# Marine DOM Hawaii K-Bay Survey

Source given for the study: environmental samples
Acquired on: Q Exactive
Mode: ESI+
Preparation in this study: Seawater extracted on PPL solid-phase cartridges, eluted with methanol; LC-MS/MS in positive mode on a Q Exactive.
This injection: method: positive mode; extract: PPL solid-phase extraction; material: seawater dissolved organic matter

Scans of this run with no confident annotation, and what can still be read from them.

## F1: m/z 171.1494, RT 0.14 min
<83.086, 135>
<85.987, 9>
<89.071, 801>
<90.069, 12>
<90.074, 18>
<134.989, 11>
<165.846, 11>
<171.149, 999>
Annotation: Likely formula C9H18N2O ([M+H]+, ion C9H19N2O+). Confidence 0.88.
Peak formulas, by exact mass: 171.149: C9H19N2O+ precursor; 89.071: C3H9N2O+ loss of C6H10; 83.086: C6H11+ loss of C3H8N2O
Possible structures for C9H18N2O [M+H]+ (probability): 3-Cyclohexyl-1,1-dimethylurea, CN(C)C(=O)NC1CCCCC1 0.24; 1-Cyclohexyl-3-ethylurea, CCNC(=O)NC1CCCCC1 0.05; something else 0.71

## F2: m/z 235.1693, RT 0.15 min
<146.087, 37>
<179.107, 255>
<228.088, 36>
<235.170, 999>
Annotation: Likely formula C15H22O2 ([M+H]+, ion C15H23O2+). Confidence 0.87.
Peak formulas, by exact mass: 235.170: C15H23O2+ precursor; 179.107: C11H15O2+ loss of C4H8

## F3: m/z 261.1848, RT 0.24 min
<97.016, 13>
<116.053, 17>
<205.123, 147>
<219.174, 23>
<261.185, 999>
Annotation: Likely formula C17H24O2 ([M+H]+, ion C17H25O2+). Confidence 0.79.
Peak formulas, by exact mass: 261.185: C17H25O2+ precursor; 219.174: C15H23O+ loss of C2H2O; 205.123: C13H17O2+ loss of C4H8

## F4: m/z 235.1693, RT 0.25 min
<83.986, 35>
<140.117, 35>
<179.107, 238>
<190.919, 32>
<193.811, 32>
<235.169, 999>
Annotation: Likely formula C15H22O2 ([M+H]+, ion C15H23O2+). Confidence 0.80.
Peak formulas, by exact mass: 235.169: C15H23O2+ precursor; 179.107: C11H15O2+ loss of C4H8

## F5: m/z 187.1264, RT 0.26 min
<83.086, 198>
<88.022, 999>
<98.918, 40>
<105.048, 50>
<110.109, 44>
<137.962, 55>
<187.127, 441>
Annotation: Likely 3-cyclohexyl-1,1-dimethylthiourea, CN(C)C(=S)NC1CCCCC1 (C9H18N2S, [M+H]+). Confidence 0.74.
Peak formulas, by exact mass: 187.127: C9H19N2S+ precursor; 105.048: C3H9N2S+ loss of C6H10; 88.022: C3H6NS+ loss of C6H13N; 83.086: C6H11+
Possible structures for C9H18N2S [M+H]+ (probability): 3-cyclohexyl-1,1-dimethylthiourea, CN(C)C(=S)NC1CCCCC1 0.74; something else 0.26

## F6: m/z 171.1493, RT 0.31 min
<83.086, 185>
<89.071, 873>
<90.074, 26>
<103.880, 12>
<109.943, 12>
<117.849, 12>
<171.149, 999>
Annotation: Likely formula C9H18N2O ([M+H]+, ion C9H19N2O+). Confidence 0.88.
Peak formulas, by exact mass: 171.149: C9H19N2O+ precursor; 89.071: C3H9N2O+ loss of C6H10; 83.086: C6H11+ loss of C3H8N2O
Possible structures for C9H18N2O [M+H]+ (probability): 3-Cyclohexyl-1,1-dimethylurea, CN(C)C(=O)NC1CCCCC1 0.24; 1-Cyclohexyl-3-ethylurea, CCNC(=O)NC1CCCCC1 0.05; something else 0.71

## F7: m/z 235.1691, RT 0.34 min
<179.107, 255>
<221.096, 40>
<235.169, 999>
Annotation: Likely formula C15H22O2 ([M+H]+, ion C15H23O2+). A better scan would help confirm this. Confidence 0.80.
Peak formulas, by exact mass: 235.169: C15H23O2+ precursor; 179.107: C11H15O2+ loss of C4H8

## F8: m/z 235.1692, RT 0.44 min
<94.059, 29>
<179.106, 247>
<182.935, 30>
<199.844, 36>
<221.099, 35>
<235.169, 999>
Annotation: Likely formula C15H22O2 ([M+H]+, ion C15H23O2+). Confidence 0.80.
Peak formulas, by exact mass: 235.169: C15H23O2+ precursor; 179.106: C11H15O2+ loss of C4H8

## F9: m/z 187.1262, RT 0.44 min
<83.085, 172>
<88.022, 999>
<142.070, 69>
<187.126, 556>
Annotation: Likely 3-cyclohexyl-1,1-dimethylthiourea, CN(C)C(=S)NC1CCCCC1 (C9H18N2S, [M+H]+). Confidence 0.75.
Peak formulas, by exact mass: 187.126: C9H19N2S+ precursor; 142.070: C7H12NS+ loss of C2H7N; 88.022: C3H6NS+ loss of C6H13N; 83.085: C6H11+
Possible structures for C9H18N2S [M+H]+ (probability): 3-cyclohexyl-1,1-dimethylthiourea, CN(C)C(=S)NC1CCCCC1 0.75; something else 0.25

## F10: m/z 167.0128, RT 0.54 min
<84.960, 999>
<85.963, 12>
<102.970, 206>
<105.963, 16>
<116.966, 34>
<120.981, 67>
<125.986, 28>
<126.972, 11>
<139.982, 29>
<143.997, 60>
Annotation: Reads as inorganic or metal-containing ion. Confidence 0.80.

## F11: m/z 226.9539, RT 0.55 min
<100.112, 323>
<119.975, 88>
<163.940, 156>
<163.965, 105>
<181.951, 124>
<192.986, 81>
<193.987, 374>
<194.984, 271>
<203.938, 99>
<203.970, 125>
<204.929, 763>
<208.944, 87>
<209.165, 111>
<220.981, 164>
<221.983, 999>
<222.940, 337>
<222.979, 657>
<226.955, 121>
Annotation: Reads as inorganic or metal-containing ion. A better scan would help confirm this. Confidence 0.78.

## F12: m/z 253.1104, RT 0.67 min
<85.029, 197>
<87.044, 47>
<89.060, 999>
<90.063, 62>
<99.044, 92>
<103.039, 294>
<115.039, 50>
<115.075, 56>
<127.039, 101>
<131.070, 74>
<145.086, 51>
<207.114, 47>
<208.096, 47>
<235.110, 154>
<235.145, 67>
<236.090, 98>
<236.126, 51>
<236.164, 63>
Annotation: Fragments with one fitting formula: 103.039 C4H7O3+, 89.060 C4H9O2+. No formula scored well. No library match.

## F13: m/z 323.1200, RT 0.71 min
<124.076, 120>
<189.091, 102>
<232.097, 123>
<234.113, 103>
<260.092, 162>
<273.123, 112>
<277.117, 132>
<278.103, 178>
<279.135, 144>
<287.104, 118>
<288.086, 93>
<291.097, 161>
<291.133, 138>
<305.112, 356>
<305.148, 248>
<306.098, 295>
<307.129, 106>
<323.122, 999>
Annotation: No formula scored well. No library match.

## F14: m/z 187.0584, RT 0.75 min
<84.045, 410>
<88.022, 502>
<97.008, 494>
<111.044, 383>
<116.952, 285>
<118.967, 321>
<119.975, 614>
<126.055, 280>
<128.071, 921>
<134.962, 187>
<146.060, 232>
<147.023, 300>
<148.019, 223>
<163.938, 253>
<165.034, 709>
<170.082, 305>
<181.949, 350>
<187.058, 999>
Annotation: Tentative composition C6H12NaO5+. The call may need more than this one scan. Some main peaks are unassigned, so the spectrum may be mixed.

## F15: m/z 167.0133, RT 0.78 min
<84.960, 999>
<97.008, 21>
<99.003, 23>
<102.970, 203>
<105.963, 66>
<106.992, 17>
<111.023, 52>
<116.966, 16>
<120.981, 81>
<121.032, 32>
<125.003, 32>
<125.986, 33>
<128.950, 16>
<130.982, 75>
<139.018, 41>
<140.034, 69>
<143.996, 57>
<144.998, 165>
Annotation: Reads as inorganic or metal-containing ion. Confidence 0.80.

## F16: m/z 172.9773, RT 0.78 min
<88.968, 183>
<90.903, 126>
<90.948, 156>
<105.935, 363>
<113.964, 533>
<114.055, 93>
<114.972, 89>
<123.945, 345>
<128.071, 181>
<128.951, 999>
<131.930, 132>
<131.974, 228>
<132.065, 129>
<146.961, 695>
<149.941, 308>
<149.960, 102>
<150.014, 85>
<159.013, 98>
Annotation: Reads as inorganic or metal-containing ion. Confidence 0.80.

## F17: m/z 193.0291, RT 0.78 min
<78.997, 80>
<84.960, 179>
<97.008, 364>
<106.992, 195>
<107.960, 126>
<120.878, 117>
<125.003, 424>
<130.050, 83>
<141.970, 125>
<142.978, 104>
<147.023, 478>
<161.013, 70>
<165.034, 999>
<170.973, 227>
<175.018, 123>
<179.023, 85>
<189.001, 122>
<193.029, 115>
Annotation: Precursor loses H2O to 175.018, CO to 165.034, CH2O2 to 147.023. Fragments with one fitting formula: 130.050 C5H8NO3+. Candidate ion formulas, none certain: C10H6FO3+, score 0.23. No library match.

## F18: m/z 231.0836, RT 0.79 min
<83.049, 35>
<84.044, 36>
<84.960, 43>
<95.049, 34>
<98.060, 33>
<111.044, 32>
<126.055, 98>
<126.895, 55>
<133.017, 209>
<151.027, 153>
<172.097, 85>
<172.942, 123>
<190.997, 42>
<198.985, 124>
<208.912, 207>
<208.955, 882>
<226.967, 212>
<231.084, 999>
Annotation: Reads as inorganic or metal-containing ion. A better scan would help confirm this. Confidence 0.77.

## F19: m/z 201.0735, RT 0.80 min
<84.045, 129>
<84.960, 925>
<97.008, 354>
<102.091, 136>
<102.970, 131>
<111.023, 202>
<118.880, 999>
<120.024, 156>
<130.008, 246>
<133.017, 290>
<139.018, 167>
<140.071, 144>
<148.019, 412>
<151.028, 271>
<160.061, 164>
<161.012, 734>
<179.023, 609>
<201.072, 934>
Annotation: Probably not a sample metabolite as such: calcium adduct ion, CaC7H17N2S+. Confidence 0.51.

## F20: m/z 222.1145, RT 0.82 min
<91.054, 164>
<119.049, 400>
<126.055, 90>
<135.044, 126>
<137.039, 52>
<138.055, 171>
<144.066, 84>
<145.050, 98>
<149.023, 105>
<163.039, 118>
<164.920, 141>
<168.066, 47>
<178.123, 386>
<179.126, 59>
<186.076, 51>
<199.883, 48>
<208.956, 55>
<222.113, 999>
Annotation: Likely formula C12H15NO3 ([M+H]+, ion C12H16NO3+). Confidence 0.85.
Peak formulas, by exact mass: 222.113: C12H16NO3+ precursor; 178.123: C11H16NO+ loss of CO2; 168.066: C8H10NO3+ loss of C4H6; 163.039: C9H7O3+ loss of C3H9N; 149.023: C8H5O3+ loss of C4H11N; 144.066: C6H10NO3+ loss of C6H6; 138.055: C7H8NO2+ loss of C5H8O; 135.044: C8H7O2+ loss of C4H9NO; 126.055: C6H8NO2+ loss of C6H8O; 119.049: C8H7O+; 91.054: C7H7+

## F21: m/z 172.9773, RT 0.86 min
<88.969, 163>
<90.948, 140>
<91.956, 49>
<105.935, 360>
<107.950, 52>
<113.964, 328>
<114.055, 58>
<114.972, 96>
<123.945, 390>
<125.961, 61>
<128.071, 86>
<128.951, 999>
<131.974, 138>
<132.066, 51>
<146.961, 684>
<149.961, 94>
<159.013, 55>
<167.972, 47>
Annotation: Reads as inorganic or metal-containing ion. Confidence 0.80.

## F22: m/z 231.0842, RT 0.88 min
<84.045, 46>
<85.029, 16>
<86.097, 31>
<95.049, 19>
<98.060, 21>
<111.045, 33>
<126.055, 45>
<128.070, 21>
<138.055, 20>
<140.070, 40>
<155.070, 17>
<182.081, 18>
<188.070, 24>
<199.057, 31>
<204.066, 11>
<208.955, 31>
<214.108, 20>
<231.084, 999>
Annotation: Reads as inorganic or metal-containing ion. A better scan would help confirm this. Confidence 0.76.

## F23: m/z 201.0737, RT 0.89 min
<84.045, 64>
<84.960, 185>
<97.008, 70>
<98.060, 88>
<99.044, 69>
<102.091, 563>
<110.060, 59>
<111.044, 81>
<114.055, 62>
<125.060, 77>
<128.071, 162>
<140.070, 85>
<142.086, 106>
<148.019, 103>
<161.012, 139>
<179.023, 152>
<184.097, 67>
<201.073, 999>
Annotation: Tentative composition C7H14NaO5+. The call may need more than this one scan. Some main peaks are unassigned, so the spectrum may be mixed.

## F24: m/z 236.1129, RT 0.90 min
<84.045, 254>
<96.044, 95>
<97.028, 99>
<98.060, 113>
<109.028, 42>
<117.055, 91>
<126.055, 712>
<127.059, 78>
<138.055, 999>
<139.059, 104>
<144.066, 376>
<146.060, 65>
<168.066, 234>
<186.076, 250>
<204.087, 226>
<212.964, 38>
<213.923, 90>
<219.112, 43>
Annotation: [M+H]+ of C9H17NO6; probably Methyl 2-acetamido-2-deoxy-glucopyranoside, COC1OC(CO)C(O)C(O)C1NC(C)=O or a near isomer. Class: Organooxygen compounds. Confidence 0.81.
Peak formulas, by exact mass: 204.087: C8H14NO5+ loss of CH4O; 186.076: C8H12NO4+ loss of CH6O2; 168.066: C8H10NO3+ loss of CH8O3; 146.060: C9H8NO+ loss of H10O5; 144.066: C6H10NO3+ loss of C3H8O3; 138.055: C7H8NO2+ loss of C2H10O4; 126.055: C6H8NO2+; 117.055: C5H9O3+; 109.028: C6H5O2+; 98.060: C5H8NO+; 97.028: C5H5O2+; 96.044: C5H6NO+; 84.045: C4H6NO+
Possible structures for C9H17NO6 [M+H]+ (probability): Methyl 2-acetamido-2-deoxy-glucopyranoside, COC1OC(CO)C(O)C(O)C1NC(C)=O 0.29; COC1OC(CO)C(O)C(NC(C)=O)C1O 0.04; COC1OC(C(O)CO)C(O)C1NC(C)=O 0.03; something else 0.64

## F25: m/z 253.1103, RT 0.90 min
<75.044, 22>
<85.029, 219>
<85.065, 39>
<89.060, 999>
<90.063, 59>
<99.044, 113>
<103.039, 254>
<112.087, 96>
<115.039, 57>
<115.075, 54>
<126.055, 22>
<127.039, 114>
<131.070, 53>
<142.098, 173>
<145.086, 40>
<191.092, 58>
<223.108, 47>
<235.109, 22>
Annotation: Fragments with one fitting formula: 103.039 C4H7O3+, 89.060 C4H9O2+. Candidate ion formulas, none certain: C10H21O5S+, score 0.08. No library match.
